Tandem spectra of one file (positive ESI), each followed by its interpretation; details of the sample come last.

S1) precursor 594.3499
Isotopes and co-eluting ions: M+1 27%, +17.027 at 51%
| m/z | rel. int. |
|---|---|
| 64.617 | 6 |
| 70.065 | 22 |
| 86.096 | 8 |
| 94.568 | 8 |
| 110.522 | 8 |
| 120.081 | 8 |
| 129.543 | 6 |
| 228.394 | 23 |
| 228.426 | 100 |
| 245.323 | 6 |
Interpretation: Best ion formula, uncertain: C29H48N5O8+. A better scan would help confirm this. Some main peaks are unassigned, so the spectrum may be mixed. RT 4.3 min. Energy setting: 50.

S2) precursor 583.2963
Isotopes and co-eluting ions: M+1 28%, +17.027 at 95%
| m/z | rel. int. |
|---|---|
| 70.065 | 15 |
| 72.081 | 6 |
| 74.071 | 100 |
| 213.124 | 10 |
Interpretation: Best ion formula, uncertain: C27H43N4O10+. Another ion of the same compound would help confirm this. RT 4.3 min. Energy setting: 50.
Peaks:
- 70.065: C4H8N+
- 72.081: C4H10N+
- 213.124: C10H17N2O3+

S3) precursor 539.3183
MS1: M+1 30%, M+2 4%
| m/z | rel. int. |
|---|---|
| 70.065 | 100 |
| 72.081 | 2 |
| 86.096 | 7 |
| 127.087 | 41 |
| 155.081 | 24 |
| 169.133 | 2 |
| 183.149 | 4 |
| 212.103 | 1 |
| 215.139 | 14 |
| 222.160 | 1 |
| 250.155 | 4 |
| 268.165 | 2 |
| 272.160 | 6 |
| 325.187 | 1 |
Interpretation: [M+H]+ of C25H42N6O7; a weak lead is CCC(C)C(NC(=O)C1CCCN1C(=O)CN)C(=O)NCC(=O)N1CCCC1C(=O)NC(C(=O)O)C(C)C or something close to it. RT 4.3 min. Energy setting: 50.
Peaks:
- 70.065: C4H8N+
- 86.096: C5H12N+
- 127.087: C6H11N2O+
- 155.081: C7H11N2O2+
- 183.149: C10H19N2O+
- 215.139: C10H19N2O3+
- 272.160: C12H22N3O4+
Chance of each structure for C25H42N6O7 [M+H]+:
- CCC(C)C(NC(=O)C1CCCN1C(=O)CN)C(=O)NCC(=O)N1CCCC1C(=O)NC(C(=O)O)C(C)C (0.24)
- CC(C)CC(NC(=O)C1CCCN1C(=O)CN)C(=O)NCC(=O)N1CCCC1C(=O)NC(C(=O)O)C(C)C (in silico) (0.05)
- something else (0.71)

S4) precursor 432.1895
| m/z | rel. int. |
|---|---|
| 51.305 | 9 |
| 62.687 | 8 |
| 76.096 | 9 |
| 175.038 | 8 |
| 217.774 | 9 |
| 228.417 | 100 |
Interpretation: Ion formula C20H31KN3O5+; adduct and structure open. Another ion of the same compound would help confirm this. Some main peaks are unassigned, so the spectrum may be mixed. RT 4.3 min. Energy setting: 50.

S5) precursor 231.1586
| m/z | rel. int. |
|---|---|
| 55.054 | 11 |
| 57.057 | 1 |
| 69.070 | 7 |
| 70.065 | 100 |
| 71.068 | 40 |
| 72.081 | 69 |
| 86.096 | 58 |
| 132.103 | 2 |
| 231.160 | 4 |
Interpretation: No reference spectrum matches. No formula scored well. Low-mass fragments fit 86.096 C5H12N+, 72.081 C4H10N+, 70.065 C4H8N+, 69.070 C5H9+, 55.054 C4H7+. Often a marker: 86.096 (leucine or isoleucine immonium), 70.065 (proline immonium); isomers are possible. The spectrum may be mixed. RT 4.3 min. Energy setting: 50.

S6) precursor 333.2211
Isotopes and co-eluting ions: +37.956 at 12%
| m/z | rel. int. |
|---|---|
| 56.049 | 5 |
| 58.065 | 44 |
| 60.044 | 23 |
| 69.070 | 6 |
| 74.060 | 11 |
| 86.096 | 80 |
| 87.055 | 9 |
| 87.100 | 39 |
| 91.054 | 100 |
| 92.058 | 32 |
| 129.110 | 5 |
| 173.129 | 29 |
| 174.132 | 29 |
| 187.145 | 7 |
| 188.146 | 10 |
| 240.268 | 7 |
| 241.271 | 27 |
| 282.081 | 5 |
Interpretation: C15H30N3O5+; most likely C15H29N3O5 as [M+H]+. No structure assigned. The selected precursor is its M+1 isotope peak. RT 4.3 min. Energy setting: 50.

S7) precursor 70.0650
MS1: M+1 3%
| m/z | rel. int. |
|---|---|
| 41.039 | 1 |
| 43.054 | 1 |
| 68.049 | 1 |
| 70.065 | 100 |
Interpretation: Ion formula C4H8N+; adduct and structure open. May be an in-source fragment. RT 4.4 min. Energy setting: 50.
Peaks:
- 41.039: C3H5+ (CH3N lost)
- 43.054: C3H7+ (HCN lost)
- 70.065: C4H8N+ precursor

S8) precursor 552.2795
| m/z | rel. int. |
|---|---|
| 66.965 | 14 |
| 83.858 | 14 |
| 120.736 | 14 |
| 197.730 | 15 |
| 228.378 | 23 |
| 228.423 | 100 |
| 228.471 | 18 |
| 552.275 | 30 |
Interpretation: Ion formula C24H43KN5O7+; adduct and structure open. Another ion of the same compound would help confirm this. Some main peaks are unassigned, so the spectrum may be mixed. RT 4.4 min. Energy setting: 50.

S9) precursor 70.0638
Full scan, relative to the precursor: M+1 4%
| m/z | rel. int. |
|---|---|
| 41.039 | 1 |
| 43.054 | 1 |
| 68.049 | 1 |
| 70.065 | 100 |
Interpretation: Best ion formula, uncertain: C4H8N+. RT 4.4 min. Energy setting: 50.
Peaks:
- 41.039: C3H5+ (CH3N lost)
- 43.054: C3H7+ (HCN lost)
- 70.065: C4H8N+ precursor

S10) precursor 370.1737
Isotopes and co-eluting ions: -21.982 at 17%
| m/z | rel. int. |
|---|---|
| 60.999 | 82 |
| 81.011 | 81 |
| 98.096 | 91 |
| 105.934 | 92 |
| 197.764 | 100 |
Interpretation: Ion formula C15H29KN3O5+; adduct and structure open. Another ion of the same compound would help confirm this. Some main peaks are unassigned, so the spectrum may be mixed. RT 4.4 min. Energy setting: 50.

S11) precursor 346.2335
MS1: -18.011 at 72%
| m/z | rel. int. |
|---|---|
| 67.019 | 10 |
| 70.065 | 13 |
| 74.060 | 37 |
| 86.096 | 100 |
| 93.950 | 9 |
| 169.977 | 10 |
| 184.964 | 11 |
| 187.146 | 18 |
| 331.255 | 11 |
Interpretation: C16H32N3O5+; most likely C16H31N3O5 as [M+H]+. No structure assigned. A better scan would help confirm this. RT 4.4 min. Energy setting: 50.
Peaks:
- 70.065: C4H8N+
- 74.060: C3H8NO+
- 86.096: C5H12N+

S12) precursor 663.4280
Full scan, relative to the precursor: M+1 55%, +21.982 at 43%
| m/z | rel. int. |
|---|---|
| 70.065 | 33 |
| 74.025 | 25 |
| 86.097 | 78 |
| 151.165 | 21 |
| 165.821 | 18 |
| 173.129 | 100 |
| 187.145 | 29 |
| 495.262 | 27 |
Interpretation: C30H59N6O10+; most likely C15H29N3O5 as [2M+H]+. No structure assigned. Another ion of the same compound would help confirm this. RT 4.4 min. Energy setting: 50.
Peaks:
- 70.065: C4H8N+
- 86.097: C5H12N+
- 173.129: C8H17N2O2+

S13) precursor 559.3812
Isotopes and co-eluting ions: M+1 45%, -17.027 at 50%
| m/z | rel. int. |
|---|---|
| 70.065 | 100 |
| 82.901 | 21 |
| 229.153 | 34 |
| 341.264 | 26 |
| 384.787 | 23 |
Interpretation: C26H51N6O7+; most likely C26H47N5O7 as [M+NH4]+. No structure assigned. A better scan would help confirm this. RT 4.4 min. Energy setting: 50.
Peaks:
- 70.065: C4H8N+

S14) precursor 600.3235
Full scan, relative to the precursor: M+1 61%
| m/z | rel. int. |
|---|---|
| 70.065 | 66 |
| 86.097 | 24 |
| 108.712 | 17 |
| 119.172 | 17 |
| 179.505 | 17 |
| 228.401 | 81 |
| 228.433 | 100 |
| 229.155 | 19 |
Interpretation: Best ion formula, uncertain: C27H46N5O10+. Some main peaks are unassigned, so the spectrum may be mixed. RT 4.4 min. Energy setting: 50.

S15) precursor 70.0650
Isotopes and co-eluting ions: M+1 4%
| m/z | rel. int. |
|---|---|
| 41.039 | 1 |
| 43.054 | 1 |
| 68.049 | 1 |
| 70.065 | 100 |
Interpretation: Ion formula C4H8N+; adduct and structure open. May be an in-source fragment. RT 4.4 min. Energy setting: 50.
Peaks:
- 41.039: C3H5+ (CH3N lost)
- 43.054: C3H7+ (HCN lost)
- 70.065: C4H8N+ precursor

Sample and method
Acquired on: Thermo Orbitrap Exploris 240
Run type: pooled QC
Sample: material: Bacterial cells
Study: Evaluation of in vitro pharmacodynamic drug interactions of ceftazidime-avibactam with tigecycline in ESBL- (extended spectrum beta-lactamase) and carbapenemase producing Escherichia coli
